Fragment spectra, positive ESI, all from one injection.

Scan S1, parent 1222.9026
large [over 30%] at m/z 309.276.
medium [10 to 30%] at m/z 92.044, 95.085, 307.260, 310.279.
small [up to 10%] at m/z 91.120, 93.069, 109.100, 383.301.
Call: C66H128NO18+; most likely C33H62O9 as [2M+NH4]+. No structure assigned. Another ion of the same compound would help confirm this. Confidence 0.81. Retention 18.4 min.
Assigned peaks: 93.069 = C7H9+; 95.085 = C7H11+; 109.100 = C8H13+; 307.260 = C20H35O2+; 309.276 = C20H37O2+

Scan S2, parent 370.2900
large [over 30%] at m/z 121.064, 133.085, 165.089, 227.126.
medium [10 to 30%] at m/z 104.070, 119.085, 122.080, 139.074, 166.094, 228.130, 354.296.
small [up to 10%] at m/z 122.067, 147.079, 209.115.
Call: Ion formula probably C21H40NO4+. A better scan would help confirm this. Confidence 0.84. Retention 18.4 min.
Assigned peaks: 119.085 = C9H11+; 121.064 = C8H9O+; 139.074 = C8H11O2+; 147.079 = C10H11O+; 165.089 = C10H13O2+; 227.126 = C12H19O4+

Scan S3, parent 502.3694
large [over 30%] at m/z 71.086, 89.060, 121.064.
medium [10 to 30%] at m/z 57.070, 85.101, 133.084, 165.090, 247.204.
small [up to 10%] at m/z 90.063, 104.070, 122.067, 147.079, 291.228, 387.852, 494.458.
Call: [M+NH4]+ of C27H48O7; a weak lead is CCCCCCCCCc1ccc(OCCOCCOCCOCCOCCOCCO)cc1 or something close to it. Confidence 0.52. Retention 18.4 min.
Assigned peaks: 57.070 = C4H9+; 71.086 = C5H11+; 85.101 = C6H13+; 121.064 = C8H9O+; 147.079 = C10H11O+; 165.090 = C10H13O2+; 247.204 = C17H27O+
Structure candidates for C27H48O7 [M+NH4]+, most likely first: CCCCCCCCCc1ccc(OCCOCCOCCOCCOCCOCCO)cc1: 41%; CCCCCCC(C)(C)c1ccc(OCCOCCOCCOCCOCCOCCO)cc1: 15%; CCCCCCCCCc1ccccc1OCCOCCOCCOCCOCCOCCO: 5%; something else: 39%

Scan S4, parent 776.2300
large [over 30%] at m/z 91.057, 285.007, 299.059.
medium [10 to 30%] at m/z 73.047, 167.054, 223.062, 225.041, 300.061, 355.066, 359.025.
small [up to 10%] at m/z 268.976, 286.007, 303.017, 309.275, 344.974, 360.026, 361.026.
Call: Reads as siloxane background ion. Confidence 0.95. Retention 18.4 min.

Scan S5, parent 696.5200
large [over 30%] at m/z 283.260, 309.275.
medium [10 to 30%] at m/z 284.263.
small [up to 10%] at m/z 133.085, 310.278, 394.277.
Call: The ion is C36H74NO11+. A better scan would help confirm this. Much of the strong signal is not assigned to this ion. Retention 18.4 min.

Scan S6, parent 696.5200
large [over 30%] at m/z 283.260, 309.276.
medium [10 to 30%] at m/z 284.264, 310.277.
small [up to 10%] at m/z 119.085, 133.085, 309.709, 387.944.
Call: [M+NH4]+ of C36H70O11; a weak lead is CCCCCCCCC=CCCCCCCCC(=O)OCCOCCOCCOCCOCCOCCOCCOCCOCCO or something close to it. Confidence 0.51. Retention 18.4 min.
Assigned peaks: 119.085 = C9H11+; 133.085 = C6H13O3+; 283.260 = C18H35O2+; 309.276 = C20H37O2+
Structure candidates for C36H70O11 [M+NH4]+, most likely first: CCCCCCCCC=CCCCCCCCC(=O)OCCOCCOCCOCCOCCOCCOCCOCCOCCO: 51%; something else: 49%

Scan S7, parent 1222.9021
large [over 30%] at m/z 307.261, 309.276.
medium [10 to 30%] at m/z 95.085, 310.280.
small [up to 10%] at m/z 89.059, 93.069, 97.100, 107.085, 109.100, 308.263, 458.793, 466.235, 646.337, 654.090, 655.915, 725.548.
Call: C66H128NO18+; most likely C33H62O9 as [2M+NH4]+. No structure assigned. Another ion of the same compound would help confirm this. Confidence 0.88. Retention 18.4 min.
Assigned peaks: 93.069 = C7H9+; 95.085 = C7H11+; 97.100 = C7H13+; 107.085 = C8H11+; 109.100 = C8H13+; 307.261 = C20H35O2+; 309.276 = C20H37O2+; 466.235 = C31H32NO3+; 725.548 = C42H77O9+

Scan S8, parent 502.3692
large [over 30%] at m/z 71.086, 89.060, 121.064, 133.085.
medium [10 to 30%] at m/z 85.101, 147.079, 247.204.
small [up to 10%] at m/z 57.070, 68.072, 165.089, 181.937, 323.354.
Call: [M+NH4]+ of C27H48O7; a weak lead is CCCCCCCCCc1ccc(OCCOCCOCCOCCOCCOCCO)cc1 or something close to it. Confidence 0.52. Retention 18.4 min.
Assigned peaks: 57.070 = C4H9+; 71.086 = C5H11+; 85.101 = C6H13+; 121.064 = C8H9O+; 147.079 = C10H11O+; 165.089 = C10H13O2+; 247.204 = C17H27O+
Structure candidates for C27H48O7 [M+NH4]+, most likely first: CCCCCCCCCc1ccc(OCCOCCOCCOCCOCCOCCO)cc1: 41%; CCCCCCC(C)(C)c1ccc(OCCOCCOCCOCCOCCOCCO)cc1: 15%; CCCCCCCCCc1ccccc1OCCOCCOCCOCCOCCOCCO: 5%; something else: 39%

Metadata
Organism or sample type: Theonella swinhoei
Acquired on: Q Exactive
Study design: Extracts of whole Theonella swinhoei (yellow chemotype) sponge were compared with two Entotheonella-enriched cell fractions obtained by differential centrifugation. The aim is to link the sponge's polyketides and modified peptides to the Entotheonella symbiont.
Strain: yellow chemotype
Study: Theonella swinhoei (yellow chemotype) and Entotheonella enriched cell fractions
